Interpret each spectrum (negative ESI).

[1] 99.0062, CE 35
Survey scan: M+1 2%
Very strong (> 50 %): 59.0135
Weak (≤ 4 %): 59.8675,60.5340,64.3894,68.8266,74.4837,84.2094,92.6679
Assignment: Likely salt cluster ion: C2H4O3Na-. This scan alone may not settle the call. (p = 0.95). RT 7.5 min.

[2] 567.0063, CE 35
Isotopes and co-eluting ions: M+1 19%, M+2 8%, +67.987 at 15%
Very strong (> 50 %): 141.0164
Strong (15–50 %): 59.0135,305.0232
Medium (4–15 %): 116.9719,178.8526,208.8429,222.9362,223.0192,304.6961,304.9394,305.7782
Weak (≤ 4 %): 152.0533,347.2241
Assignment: Likely salt cluster ion: C12H21O16PNa5-. (p = 0.65). RT 7.5 min.

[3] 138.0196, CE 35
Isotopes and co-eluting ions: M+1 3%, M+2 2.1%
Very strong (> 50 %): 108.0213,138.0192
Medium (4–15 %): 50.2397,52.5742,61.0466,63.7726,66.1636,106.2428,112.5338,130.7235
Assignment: Ion formula C6H4NO3-; adduct and structure open. This scan alone may not settle the call. RT 7.5 min.

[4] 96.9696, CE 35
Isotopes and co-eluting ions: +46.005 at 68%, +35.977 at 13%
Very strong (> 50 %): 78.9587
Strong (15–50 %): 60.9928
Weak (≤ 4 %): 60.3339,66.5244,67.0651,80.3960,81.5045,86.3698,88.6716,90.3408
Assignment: Ion formula H2O4P-; adduct and structure open. Possibly formed in the source. (p = 0.97). RT 7.5 min.
Peak assignments: 78.9587: O3P- loss of H2O

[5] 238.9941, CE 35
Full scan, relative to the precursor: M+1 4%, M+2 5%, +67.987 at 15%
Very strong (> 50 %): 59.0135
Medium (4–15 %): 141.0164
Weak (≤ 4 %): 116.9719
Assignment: Likely salt cluster ion: C4H9O8PNa-. (p = 0.97). RT 7.6 min.

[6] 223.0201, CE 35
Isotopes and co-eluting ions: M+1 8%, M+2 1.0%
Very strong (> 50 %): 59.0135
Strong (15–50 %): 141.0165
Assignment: Likely salt cluster ion: C6H9O6Na2-. (p = 0.97). RT 7.6 min.

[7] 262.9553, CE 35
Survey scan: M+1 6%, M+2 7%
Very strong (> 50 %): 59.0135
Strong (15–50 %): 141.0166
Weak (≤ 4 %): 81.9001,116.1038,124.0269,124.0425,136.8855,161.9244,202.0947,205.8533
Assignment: Likely salt cluster ion: C4H4O6ClF3Na-. (p = 0.97). RT 7.6 min.

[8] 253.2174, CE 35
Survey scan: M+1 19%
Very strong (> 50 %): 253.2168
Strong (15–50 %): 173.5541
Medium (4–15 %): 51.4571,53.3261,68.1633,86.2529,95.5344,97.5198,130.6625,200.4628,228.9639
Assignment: Tentative composition C16H29O2-. This scan alone may not settle the call. RT 7.6 min.

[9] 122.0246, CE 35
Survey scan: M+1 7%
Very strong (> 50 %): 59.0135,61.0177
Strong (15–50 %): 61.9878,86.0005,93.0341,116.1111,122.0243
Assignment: Ion formula C6H4NO2-; adduct and structure open. This scan alone may not settle the call. RT 7.6 min.

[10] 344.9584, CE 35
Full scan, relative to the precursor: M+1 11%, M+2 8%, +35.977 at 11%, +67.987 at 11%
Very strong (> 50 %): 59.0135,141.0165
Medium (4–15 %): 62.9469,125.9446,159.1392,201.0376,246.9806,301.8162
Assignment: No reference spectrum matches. No confident formula. Mass differences fit H3PO4 to 246.9806. RT 7.6 min.

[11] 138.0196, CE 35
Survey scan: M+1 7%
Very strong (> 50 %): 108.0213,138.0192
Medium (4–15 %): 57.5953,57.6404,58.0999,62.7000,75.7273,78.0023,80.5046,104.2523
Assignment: Ion formula C6H4NO3-; adduct and structure open. This scan alone may not settle the call. RT 7.6 min.

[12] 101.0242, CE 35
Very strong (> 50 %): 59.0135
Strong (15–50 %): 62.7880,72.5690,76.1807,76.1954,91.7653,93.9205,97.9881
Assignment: Ion formula C4H5O3-; adduct and structure open. This scan alone may not settle the call. Much of the strong signal is not assigned to this ion. RT 7.6 min.

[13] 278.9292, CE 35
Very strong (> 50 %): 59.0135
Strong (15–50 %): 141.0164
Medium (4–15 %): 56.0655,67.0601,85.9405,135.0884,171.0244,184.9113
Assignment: Likely salt cluster ion: C4H6O8ClNaK-. (p = 0.97). RT 7.6 min.

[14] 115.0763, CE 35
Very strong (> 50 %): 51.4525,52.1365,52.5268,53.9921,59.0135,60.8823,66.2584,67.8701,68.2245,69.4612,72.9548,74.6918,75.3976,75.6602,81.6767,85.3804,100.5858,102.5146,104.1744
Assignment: Tentative composition C6H11O2-. This scan alone may not settle the call. Much of the strong signal is not assigned to this ion. The spectrum may be mixed. RT 7.6 min.

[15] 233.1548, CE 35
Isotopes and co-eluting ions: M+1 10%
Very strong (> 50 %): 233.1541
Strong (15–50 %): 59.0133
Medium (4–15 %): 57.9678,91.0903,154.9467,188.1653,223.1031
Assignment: Tentative composition C15H21O2-. RT 7.6 min.

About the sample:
Organism or sample type: Vibrio cholerae
Instrument: Thermo Fusion Orbitrap
Method: hilic neg
Strain: N16961 background
Material: bacterial cells
Sample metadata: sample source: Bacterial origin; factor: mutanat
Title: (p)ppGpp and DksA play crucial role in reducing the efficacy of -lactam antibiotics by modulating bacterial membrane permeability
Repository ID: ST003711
